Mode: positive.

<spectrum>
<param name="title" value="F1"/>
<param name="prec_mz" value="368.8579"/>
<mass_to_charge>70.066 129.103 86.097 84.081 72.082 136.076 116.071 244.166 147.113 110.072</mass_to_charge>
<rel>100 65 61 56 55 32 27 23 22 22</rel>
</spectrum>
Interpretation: Low-mass fragments fit 147.113 C6H15N2O2+, 116.071 C5H10NO2+, 110.072 C5H8N3+, 86.097 C5H12N+, 84.081 C5H10N+, 72.082 C4H10N+, 70.066 C4H8N+. Possible markers: 110.072 (histidine immonium), 86.097 (leucine or isoleucine immonium), 84.081 (lysine or pipecolate immonium). Observed at 7.9 min.

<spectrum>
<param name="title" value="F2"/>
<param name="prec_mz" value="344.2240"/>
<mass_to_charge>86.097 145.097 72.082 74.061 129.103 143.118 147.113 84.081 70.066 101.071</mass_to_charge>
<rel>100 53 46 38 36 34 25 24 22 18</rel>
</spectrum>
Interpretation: Low-mass fragments fit 101.071 C4H9N2O+, 86.097 C5H12N+, 84.081 C5H10N+, 74.061 C3H8NO+, 72.082 C4H10N+, 70.066 C4H8N+. Possible markers: 86.097 (leucine or isoleucine immonium), 84.081 (lysine or pipecolate immonium), 70.066 (proline immonium). Observed at 7.9 min.

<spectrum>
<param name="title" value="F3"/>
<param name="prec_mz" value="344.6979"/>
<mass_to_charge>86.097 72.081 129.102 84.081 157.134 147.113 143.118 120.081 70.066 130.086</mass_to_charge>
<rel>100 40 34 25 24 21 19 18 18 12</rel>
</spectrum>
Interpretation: Low-mass fragments fit 120.081 C8H10N+, 86.097 C5H12N+, 84.081 C5H10N+, 72.081 C4H10N+, 70.066 C4H8N+. Possible markers: 120.081 (phenylalanine immonium), 86.097 (leucine or isoleucine immonium), 84.081 (lysine or pipecolate immonium). Observed at 7.8 min.

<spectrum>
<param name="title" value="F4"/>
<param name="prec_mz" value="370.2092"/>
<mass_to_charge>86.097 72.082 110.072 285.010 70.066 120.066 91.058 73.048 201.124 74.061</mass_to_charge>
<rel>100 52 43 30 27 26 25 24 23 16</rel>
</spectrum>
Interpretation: Ion formula probably C16H28N5O5+. The call may need more than this one scan. Observed at 7.9 min.
Assigned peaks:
- 201.124 C9H17N2O3+
- 120.066 C4H10NO3+
- 110.072 C5H8N3+
- 86.097 C5H12N+
- 74.061 C3H8NO+
- 72.082 C4H10N+
- 70.066 C4H8N+

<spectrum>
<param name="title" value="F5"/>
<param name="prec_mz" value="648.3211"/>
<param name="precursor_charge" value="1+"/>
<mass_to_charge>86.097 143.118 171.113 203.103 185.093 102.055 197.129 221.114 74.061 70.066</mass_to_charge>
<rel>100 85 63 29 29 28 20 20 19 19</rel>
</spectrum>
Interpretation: Low-mass fragments fit 102.055 C4H8NO2+, 86.097 C5H12N+, 74.061 C3H8NO+, 70.066 C4H8N+. Possible markers: 86.097 (leucine or isoleucine immonium), 70.066 (proline immonium). Observed at 7.8 min.

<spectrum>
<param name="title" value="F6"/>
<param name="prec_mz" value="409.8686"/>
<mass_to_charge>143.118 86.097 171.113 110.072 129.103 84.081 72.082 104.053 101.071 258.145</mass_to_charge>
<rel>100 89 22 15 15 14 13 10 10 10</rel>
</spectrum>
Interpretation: Low-mass fragments fit 110.072 C5H8N3+, 101.071 C4H9N2O+, 86.097 C5H12N+, 84.081 C5H10N+, 72.082 C4H10N+. Possible markers: 86.097 (leucine or isoleucine immonium). Observed at 7.7 min.

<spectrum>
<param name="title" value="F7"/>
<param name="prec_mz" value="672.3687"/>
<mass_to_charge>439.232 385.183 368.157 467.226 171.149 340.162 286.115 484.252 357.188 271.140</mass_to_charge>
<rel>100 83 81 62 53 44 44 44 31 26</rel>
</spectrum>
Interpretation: No annotation. Observed at 7.7 min.

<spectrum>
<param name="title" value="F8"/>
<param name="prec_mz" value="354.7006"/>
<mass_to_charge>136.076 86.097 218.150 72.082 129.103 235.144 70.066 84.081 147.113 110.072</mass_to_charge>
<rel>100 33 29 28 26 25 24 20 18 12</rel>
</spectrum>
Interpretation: Low-mass fragments fit 147.113 C6H15N2O2+, 110.072 C5H8N3+, 86.097 C5H12N+, 84.081 C5H10N+, 72.082 C4H10N+, 70.066 C4H8N+. Possible markers: 86.097 (leucine or isoleucine immonium), 84.081 (lysine or pipecolate immonium), 70.066 (proline immonium). Observed at 7.8 min.

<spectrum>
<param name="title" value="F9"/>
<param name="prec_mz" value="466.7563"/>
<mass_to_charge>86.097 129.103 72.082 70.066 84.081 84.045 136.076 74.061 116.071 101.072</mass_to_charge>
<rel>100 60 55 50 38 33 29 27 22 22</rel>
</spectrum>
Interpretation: Low-mass fragments fit 116.071 C5H10NO2+, 101.072 C4H9N2O+, 86.097 C5H12N+, 84.081 C5H10N+, 84.045 C4H6NO+, 74.061 C3H8NO+, 72.082 C4H10N+, 70.066 C4H8N+. Possible markers: 86.097 (leucine or isoleucine immonium), 84.081 (lysine or pipecolate immonium), 84.045 (glutamate or glutamine fragment). Observed at 7.9 min.

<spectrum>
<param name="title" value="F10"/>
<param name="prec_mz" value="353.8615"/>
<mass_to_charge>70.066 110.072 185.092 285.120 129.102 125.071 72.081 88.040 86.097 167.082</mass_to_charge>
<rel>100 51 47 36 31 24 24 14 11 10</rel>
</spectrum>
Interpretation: Low-mass fragments fit 110.072 C5H8N3+, 88.040 C3H6NO2+, 86.097 C5H12N+, 72.081 C4H10N+, 70.066 C4H8N+. Possible markers: 110.072 (histidine immonium), 70.066 (proline immonium). Observed at 7.7 min.

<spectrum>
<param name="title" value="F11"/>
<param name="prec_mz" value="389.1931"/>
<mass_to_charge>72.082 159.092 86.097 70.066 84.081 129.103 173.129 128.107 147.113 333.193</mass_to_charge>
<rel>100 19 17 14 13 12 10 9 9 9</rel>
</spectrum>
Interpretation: Ranked ion formulas (unconfirmed): C17H29N2O8+, score 0.23; C18H33N2O3S2+, score 0.13. Low-mass fragments fit 159.092 C10H11N2+, 147.113 C6H15N2O2+, 86.097 C5H12N+, 84.081 C5H10N+, 72.082 C4H10N+, 70.066 C4H8N+. Possible markers: 159.092 (tryptophan immonium), 86.097 (leucine or isoleucine immonium). Observed at 7.7 min.

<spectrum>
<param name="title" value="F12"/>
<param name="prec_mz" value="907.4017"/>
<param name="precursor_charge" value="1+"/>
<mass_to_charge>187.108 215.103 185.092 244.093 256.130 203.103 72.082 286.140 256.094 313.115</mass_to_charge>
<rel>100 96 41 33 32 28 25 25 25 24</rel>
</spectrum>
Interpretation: Low-mass fragments fit 72.082 C4H10N+. Observed at 7.8 min.

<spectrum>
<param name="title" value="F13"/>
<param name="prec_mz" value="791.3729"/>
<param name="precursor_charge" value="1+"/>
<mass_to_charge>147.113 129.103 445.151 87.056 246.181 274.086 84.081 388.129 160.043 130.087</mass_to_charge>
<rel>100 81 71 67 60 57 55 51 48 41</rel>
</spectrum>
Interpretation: Low-mass fragments fit 147.113 C6H15N2O2+, 87.056 C3H7N2O+, 84.081 C5H10N+. Possible markers: 84.081 (lysine or pipecolate immonium). Observed at 7.7 min.

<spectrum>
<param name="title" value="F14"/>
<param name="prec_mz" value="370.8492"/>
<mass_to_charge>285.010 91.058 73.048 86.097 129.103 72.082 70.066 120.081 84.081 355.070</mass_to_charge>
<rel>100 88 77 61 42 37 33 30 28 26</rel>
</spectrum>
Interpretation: Low-mass fragments fit 120.081 C8H10N+, 86.097 C5H12N+, 84.081 C5H10N+, 72.082 C4H10N+, 70.066 C4H8N+. Possible markers: 120.081 (phenylalanine immonium), 86.097 (leucine or isoleucine immonium), 84.081 (lysine or pipecolate immonium). Observed at 7.9 min.

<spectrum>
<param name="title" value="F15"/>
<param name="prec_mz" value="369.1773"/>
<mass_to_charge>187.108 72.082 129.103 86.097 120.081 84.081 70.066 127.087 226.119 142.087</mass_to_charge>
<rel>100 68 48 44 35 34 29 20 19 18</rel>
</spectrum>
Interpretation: Ion formula probably C16H25N4O6+. Observed at 7.8 min.
Assigned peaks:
- 226.119 C10H16N3O3+
- 187.108 C8H15N2O3+
- 142.087 C7H12NO2+
- 129.103 C6H13N2O+
- 127.087 C6H11N2O+
- 120.081 C8H10N+
- 86.097 C5H12N+
- 84.081 C5H10N+
- 72.082 C4H10N+
- 70.066 C4H8N+

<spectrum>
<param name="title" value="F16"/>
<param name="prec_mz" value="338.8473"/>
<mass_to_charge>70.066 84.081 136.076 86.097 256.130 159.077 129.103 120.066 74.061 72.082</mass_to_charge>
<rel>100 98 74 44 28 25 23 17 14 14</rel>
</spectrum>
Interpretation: Low-mass fragments fit 120.066 C4H10NO3+, 86.097 C5H12N+, 84.081 C5H10N+, 74.061 C3H8NO+, 72.082 C4H10N+, 70.066 C4H8N+. Possible markers: 86.097 (leucine or isoleucine immonium), 84.081 (lysine or pipecolate immonium), 70.066 (proline immonium). Observed at 7.9 min.

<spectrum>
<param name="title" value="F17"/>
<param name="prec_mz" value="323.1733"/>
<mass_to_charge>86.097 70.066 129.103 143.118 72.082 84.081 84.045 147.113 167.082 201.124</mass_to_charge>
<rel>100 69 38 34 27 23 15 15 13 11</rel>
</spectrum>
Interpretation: Low-mass fragments fit 147.113 C6H15N2O2+, 86.097 C5H12N+, 84.081 C5H10N+, 84.045 C4H6NO+, 72.082 C4H10N+, 70.066 C4H8N+. Possible markers: 86.097 (leucine or isoleucine immonium), 84.081 (lysine or pipecolate immonium), 70.066 (proline immonium). Observed at 7.9 min.

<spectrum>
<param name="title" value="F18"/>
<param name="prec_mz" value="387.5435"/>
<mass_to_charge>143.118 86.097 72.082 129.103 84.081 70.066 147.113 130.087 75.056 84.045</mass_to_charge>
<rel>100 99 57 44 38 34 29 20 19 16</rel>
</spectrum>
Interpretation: Low-mass fragments fit 147.113 C6H15N2O2+, 86.097 C5H12N+, 84.081 C5H10N+, 84.045 C4H6NO+, 75.056 C2H7N2O+, 72.082 C4H10N+, 70.066 C4H8N+. Possible markers: 86.097 (leucine or isoleucine immonium), 84.081 (lysine or pipecolate immonium), 84.045 (glutamate or glutamine fragment). Observed at 7.8 min.

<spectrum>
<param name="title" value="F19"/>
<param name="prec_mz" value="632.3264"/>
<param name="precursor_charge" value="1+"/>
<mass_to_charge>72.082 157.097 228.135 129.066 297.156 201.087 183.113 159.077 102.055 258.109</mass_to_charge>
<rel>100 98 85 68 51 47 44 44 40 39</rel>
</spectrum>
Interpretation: Low-mass fragments fit 159.077 C6H11N2O3+, 129.066 C5H9N2O2+, 102.055 C4H8NO2+, 72.082 C4H10N+. Observed at 7.9 min.

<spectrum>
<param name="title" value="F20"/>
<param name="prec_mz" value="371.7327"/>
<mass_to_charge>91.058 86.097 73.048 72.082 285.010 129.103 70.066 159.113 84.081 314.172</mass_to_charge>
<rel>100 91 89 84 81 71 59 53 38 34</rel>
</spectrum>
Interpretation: Low-mass fragments fit 86.097 C5H12N+, 84.081 C5H10N+, 72.082 C4H10N+, 70.066 C4H8N+. Possible markers: 86.097 (leucine or isoleucine immonium), 84.081 (lysine or pipecolate immonium), 70.066 (proline immonium). Observed at 7.9 min.

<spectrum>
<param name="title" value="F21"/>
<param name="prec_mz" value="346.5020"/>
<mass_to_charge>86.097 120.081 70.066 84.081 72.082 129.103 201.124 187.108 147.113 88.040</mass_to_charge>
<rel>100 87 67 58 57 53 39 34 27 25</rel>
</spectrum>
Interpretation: Low-mass fragments fit 120.081 C8H10N+, 88.040 C3H6NO2+, 86.097 C5H12N+, 84.081 C5H10N+, 72.082 C4H10N+, 70.066 C4H8N+. Possible markers: 120.081 (phenylalanine immonium), 86.097 (leucine or isoleucine immonium), 84.081 (lysine or pipecolate immonium). Observed at 7.9 min.

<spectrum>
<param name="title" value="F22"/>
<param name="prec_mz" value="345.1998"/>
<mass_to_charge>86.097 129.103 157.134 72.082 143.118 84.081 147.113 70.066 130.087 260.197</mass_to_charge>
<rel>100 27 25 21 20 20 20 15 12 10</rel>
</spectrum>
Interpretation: Low-mass fragments fit 147.113 C6H15N2O2+, 86.097 C5H12N+, 84.081 C5H10N+, 72.082 C4H10N+, 70.066 C4H8N+. Possible markers: 86.097 (leucine or isoleucine immonium), 84.081 (lysine or pipecolate immonium). Observed at 7.8 min.

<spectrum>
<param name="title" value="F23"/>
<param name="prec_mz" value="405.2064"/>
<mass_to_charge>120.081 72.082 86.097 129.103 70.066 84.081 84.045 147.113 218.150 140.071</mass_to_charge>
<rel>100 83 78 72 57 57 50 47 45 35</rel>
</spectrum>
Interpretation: Low-mass fragments fit 147.113 C6H15N2O2+, 120.081 C8H10N+, 86.097 C5H12N+, 84.081 C5H10N+, 84.045 C4H6NO+, 72.082 C4H10N+, 70.066 C4H8N+. Possible markers: 120.081 (phenylalanine immonium), 86.097 (leucine or isoleucine immonium), 84.081 (lysine or pipecolate immonium). Observed at 7.7 min.

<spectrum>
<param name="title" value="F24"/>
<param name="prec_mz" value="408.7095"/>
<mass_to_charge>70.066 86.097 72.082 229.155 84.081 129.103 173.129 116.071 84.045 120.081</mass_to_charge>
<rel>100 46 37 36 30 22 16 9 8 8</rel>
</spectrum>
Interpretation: Low-mass fragments fit 120.081 C8H10N+, 116.071 C5H10NO2+, 86.097 C5H12N+, 84.081 C5H10N+, 84.045 C4H6NO+, 72.082 C4H10N+, 70.066 C4H8N+. Possible markers: 86.097 (leucine or isoleucine immonium), 84.081 (lysine or pipecolate immonium), 70.066 (proline immonium). Observed at 7.7 min.

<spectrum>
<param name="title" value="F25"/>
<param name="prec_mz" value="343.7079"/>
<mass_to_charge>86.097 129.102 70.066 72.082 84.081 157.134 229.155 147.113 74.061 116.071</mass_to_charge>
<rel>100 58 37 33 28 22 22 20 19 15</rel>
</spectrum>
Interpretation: Low-mass fragments fit 116.071 C5H10NO2+, 86.097 C5H12N+, 84.081 C5H10N+, 74.061 C3H8NO+, 72.082 C4H10N+, 70.066 C4H8N+. Possible markers: 86.097 (leucine or isoleucine immonium), 84.081 (lysine or pipecolate immonium), 70.066 (proline immonium). Observed at 7.8 min.

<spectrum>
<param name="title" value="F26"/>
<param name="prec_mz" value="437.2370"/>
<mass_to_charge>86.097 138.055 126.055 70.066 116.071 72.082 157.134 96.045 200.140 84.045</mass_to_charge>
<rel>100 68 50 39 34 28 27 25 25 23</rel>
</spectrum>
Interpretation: Low-mass fragments fit 116.071 C5H10NO2+, 96.045 C5H6NO+, 86.097 C5H12N+, 84.045 C4H6NO+, 72.082 C4H10N+, 70.066 C4H8N+. Possible markers: 86.097 (leucine or isoleucine immonium), 84.045 (glutamate or glutamine fragment), 70.066 (proline immonium). Observed at 7.7 min.

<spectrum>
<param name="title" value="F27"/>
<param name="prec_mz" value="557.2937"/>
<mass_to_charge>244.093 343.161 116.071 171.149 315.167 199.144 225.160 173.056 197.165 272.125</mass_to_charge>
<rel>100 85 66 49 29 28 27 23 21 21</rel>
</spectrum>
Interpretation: Low-mass fragments fit 173.056 C6H9N2O4+, 116.071 C5H10NO2+. Observed at 7.8 min.

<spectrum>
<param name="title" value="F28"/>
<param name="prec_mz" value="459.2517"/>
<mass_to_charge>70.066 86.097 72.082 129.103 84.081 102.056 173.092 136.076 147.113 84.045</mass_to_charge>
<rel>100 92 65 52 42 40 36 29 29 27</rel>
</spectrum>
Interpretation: Low-mass fragments fit 173.092 C7H13N2O3+, 147.113 C6H15N2O2+, 102.056 C4H8NO2+, 86.097 C5H12N+, 84.081 C5H10N+, 84.045 C4H6NO+, 72.082 C4H10N+, 70.066 C4H8N+. Possible markers: 86.097 (leucine or isoleucine immonium), 84.081 (lysine or pipecolate immonium), 84.045 (glutamate or glutamine fragment). Observed at 7.9 min.

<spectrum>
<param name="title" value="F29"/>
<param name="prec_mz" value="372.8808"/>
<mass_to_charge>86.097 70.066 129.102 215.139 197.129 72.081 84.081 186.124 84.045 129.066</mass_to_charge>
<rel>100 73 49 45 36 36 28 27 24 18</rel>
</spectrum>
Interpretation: Low-mass fragments fit 129.066 C5H9N2O2+, 86.097 C5H12N+, 84.081 C5H10N+, 84.045 C4H6NO+, 72.081 C4H10N+, 70.066 C4H8N+. Possible markers: 86.097 (leucine or isoleucine immonium), 84.081 (lysine or pipecolate immonium), 84.045 (glutamate or glutamine fragment). Observed at 7.7 min.

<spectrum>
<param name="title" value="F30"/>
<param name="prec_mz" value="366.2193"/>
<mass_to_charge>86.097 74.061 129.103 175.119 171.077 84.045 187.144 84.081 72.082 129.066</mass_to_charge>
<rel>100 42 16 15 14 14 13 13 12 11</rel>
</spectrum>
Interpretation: Low-mass fragments fit 129.066 C5H9N2O2+, 86.097 C5H12N+, 84.081 C5H10N+, 84.045 C4H6NO+, 74.061 C3H8NO+, 72.082 C4H10N+. Possible markers: 86.097 (leucine or isoleucine immonium). Observed at 7.8 min.

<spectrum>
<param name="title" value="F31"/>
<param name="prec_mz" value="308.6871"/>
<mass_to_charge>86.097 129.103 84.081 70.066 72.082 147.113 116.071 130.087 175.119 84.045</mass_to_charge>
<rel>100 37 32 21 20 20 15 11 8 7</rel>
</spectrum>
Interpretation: Low-mass fragments fit 86.097 C5H12N+, 84.081 C5H10N+, 84.045 C4H6NO+, 72.082 C4H10N+, 70.066 C4H8N+. Possible markers: 86.097 (leucine or isoleucine immonium), 84.081 (lysine or pipecolate immonium), 70.066 (proline immonium). Observed at 7.7 min.

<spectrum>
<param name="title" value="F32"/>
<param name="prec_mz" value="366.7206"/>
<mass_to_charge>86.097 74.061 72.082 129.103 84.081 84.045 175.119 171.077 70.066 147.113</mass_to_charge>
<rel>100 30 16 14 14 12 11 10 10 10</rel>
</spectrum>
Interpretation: Low-mass fragments fit 147.113 C6H15N2O2+, 86.097 C5H12N+, 84.081 C5H10N+, 84.045 C4H6NO+, 74.061 C3H8NO+, 72.082 C4H10N+, 70.066 C4H8N+. Possible markers: 86.097 (leucine or isoleucine immonium). Observed at 7.9 min.

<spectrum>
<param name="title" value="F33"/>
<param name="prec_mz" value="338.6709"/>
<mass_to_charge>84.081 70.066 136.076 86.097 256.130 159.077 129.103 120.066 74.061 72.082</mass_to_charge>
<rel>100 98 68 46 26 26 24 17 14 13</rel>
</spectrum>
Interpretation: Low-mass fragments fit 120.066 C4H10NO3+, 86.097 C5H12N+, 84.081 C5H10N+, 74.061 C3H8NO+, 72.082 C4H10N+, 70.066 C4H8N+. Possible markers: 86.097 (leucine or isoleucine immonium), 84.081 (lysine or pipecolate immonium), 70.066 (proline immonium). Observed at 7.9 min.

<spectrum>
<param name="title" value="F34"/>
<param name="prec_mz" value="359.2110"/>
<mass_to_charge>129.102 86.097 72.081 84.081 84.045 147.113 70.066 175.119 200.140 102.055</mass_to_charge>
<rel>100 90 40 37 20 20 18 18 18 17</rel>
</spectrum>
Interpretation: Ranked ion formulas (unconfirmed): C16H31N4O3S+, score 0.25. Low-mass fragments fit 147.113 C6H15N2O2+, 102.055 C4H8NO2+, 86.097 C5H12N+, 84.081 C5H10N+, 84.045 C4H6NO+, 72.081 C4H10N+, 70.066 C4H8N+. Possible markers: 86.097 (leucine or isoleucine immonium), 84.081 (lysine or pipecolate immonium), 84.045 (glutamate or glutamine fragment). Observed at 7.7 min.

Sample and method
Species: Mus musculus
Instrument: Q-Exactive
Study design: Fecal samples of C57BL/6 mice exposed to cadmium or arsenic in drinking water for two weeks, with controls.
This injection: medium: drinking water; strain: C57BL/6; material: feces; time: 2 weeks exposure; method: nanoLC Q-Exactive positive DDA
Data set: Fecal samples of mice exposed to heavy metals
